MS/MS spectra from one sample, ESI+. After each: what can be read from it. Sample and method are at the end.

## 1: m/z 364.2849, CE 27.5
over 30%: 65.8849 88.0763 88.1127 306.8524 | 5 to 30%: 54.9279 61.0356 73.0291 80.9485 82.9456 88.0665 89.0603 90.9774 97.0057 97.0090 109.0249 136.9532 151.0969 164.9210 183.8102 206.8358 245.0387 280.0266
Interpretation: The ion is C22H38NO3+. Some main peaks are unassigned, so the spectrum may be mixed. The spectrum may be mixed. Observed at 1.5 min.

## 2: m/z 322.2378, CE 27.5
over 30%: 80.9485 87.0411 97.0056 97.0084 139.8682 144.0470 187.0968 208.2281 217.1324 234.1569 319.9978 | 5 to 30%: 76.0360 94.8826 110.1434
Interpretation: Best ion formula, uncertain: C19H32NO3+. This scan alone may not settle the call. Some main peaks are unassigned, so the spectrum may be mixed. Observed at 1.5 min.

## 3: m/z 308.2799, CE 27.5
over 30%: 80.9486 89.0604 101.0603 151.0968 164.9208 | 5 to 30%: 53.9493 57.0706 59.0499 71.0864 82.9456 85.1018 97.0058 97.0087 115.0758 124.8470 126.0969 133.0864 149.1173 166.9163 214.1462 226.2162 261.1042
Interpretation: Ion C16H38NO4+, likely [M+NH4]+ of C16H34O4; structure open. Some main peaks are unassigned, so the spectrum may be mixed. The spectrum may be mixed. Observed at 1.4 min.

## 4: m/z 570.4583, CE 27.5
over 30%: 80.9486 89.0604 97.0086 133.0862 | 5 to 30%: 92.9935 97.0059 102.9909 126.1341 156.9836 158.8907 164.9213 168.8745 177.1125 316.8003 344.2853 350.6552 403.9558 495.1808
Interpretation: Best ion formula, uncertain: C29H64NO9+. (p = 0.51). Observed at 1.4 min.
Fragment ions: 177.1125 C8H17O4+; 133.0862 C6H13O3+; 89.0604 C4H9O2+

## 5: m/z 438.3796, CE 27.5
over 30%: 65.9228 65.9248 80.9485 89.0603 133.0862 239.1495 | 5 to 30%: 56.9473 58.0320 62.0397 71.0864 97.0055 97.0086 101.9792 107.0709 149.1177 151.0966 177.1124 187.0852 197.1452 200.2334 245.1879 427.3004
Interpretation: Ion C23H52NO6+, likely [M+NH4]+ of C23H48O6; structure open. Likely class: Organooxygen compounds. (p = 0.79). Observed at 1.4 min.
Structure candidates for C23H48O6 [M+NH4]+, most likely first: 2-[2-[2-[2-(2-tridecoxyethoxy)ethoxy]ethoxy]ethoxy]ethanol, CCCCCCCCCCCCCOCCOCCOCCOCCOCCO: 14%; CCCCCCCCCCCC(C)OCCOCCOCCOCCOCCO (in silico): 8%; not listed: 78%
Fragment ions: 239.1495 C10H23O6+; 151.0966 C6H15O4+; 149.1177 C7H17O3+; 107.0709 C4H11O3+; 71.0864 C5H11+

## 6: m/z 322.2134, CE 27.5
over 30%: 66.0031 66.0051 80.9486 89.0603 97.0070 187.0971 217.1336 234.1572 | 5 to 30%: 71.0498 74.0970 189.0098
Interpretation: Best ion formula, uncertain: C15H30NO6+. What was isolated is the M+2 isotope of that ion. The spectrum may be mixed. Observed at 1.5 min.

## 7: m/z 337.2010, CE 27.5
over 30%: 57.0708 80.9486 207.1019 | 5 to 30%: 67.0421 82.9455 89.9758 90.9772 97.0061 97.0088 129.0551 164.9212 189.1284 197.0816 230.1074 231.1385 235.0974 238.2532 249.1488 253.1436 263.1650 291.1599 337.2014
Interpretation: Best ion formula, uncertain: C19H29O5+. (p = 0.64). Observed at 1.5 min.
Fragment ions: 337.2014 C19H29O5+ precursor; 291.1599 C17H23O4+ (C2H6O lost); 263.1650 C16H23O3+ (C3H6O2 lost); 253.1436 C14H21O4+ (C5H8O lost); 249.1488 C15H21O3+ (C4H8O2 lost); 235.0974 C13H15O4+; 231.1385 C15H19O2+; 207.1019 C12H15O3+; 197.0816 C10H13O4+; 189.1284 C13H17O+; 129.0551 C6H9O3+; 57.0708 C4H9+

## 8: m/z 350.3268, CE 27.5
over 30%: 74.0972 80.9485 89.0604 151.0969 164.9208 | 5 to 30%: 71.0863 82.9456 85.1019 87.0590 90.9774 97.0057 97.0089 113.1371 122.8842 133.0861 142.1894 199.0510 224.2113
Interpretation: Best ion formula, uncertain: C19H44NO4+. (p = 0.79) The spectrum may be mixed. Observed at 1.4 min.
Fragment ions: 151.0969 C6H15O4+; 85.1019 C6H13+; 71.0863 C5H11+

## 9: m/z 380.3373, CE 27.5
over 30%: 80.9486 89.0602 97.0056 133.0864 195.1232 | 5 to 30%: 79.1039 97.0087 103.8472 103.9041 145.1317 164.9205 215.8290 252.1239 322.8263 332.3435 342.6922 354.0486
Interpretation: Best ion formula, uncertain: C20H46NO5+. Some main peaks are unassigned, so the spectrum may be mixed. Observed at 1.5 min.

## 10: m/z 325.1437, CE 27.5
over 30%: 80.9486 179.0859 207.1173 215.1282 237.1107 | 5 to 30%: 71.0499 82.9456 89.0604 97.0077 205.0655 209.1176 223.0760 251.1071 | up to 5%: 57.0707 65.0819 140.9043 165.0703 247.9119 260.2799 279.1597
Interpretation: Ion C20H21O4+, likely [M+H]+ of C20H20O4; structure open. The spectrum may be mixed. Observed at 1.4 min.

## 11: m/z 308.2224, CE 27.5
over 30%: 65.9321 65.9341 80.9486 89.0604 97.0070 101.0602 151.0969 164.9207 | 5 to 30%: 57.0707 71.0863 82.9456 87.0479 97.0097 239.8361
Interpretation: Small ions: 101.0602 C5H9O2+, 89.0604 C4H9O2+, 71.0863 C5H11+, 57.0707 C4H9+. Often a marker: 89.0604 (polyethylene glycol unit); isomers are possible. No confident formula. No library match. The spectrum may be mixed. Observed at 1.5 min.

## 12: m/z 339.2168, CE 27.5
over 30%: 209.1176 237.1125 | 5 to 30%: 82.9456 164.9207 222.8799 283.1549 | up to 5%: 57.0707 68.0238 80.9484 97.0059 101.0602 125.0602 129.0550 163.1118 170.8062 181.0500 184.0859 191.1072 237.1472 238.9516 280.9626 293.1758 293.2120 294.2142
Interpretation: Best ion formula, uncertain: C19H31O5+. (p = 0.51). Observed at 1.5 min.
Fragment ions: 283.1549 C15H23O5+ (C4H8 lost); 237.1125 C13H17O4+; 209.1176 C12H17O3+; 181.0500 C9H9O4+; 57.0707 C4H9+

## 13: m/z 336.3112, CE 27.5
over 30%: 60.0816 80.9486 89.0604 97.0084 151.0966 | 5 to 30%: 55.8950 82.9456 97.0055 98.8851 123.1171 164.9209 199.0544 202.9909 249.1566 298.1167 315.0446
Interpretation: The ion is C18H42NO4+. This scan alone may not settle the call. Some main peaks are unassigned, so the spectrum may be mixed. Observed at 1.4 min.

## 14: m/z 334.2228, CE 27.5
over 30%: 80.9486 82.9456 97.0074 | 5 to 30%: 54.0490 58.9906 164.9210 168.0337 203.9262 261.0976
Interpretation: The ion is C16H32NO6+. This ion alone may not settle the call. Some main peaks are unassigned, so the spectrum may be mixed. Observed at 1.4 min.

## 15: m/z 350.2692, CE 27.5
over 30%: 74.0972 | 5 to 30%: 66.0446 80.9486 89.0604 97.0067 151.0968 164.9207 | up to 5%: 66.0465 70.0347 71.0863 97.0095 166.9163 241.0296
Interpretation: Best ion formula, uncertain: C21H36NO3+. (p = 0.72) The spectrum may be mixed. Observed at 1.5 min.
Fragment ions: 74.0972 C4H12N+

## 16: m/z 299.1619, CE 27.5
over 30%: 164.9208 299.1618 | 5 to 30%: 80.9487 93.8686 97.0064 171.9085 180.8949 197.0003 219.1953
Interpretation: Best ion formula, uncertain: C17H24NaO3+. This ion alone may not settle the call. Observed at 1.5 min.

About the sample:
Sample origin: Homo sapiens
Instrument: Thermo Q Exactive Orbitrap
Run details: treatment: adipogenic differentiation cocktail; method: hexane phase; reversed phase C18; positive mode; time: day 19; strain: TERT-hWA; material: Adipocyte spheroids; extract: hexane phase
Dataset: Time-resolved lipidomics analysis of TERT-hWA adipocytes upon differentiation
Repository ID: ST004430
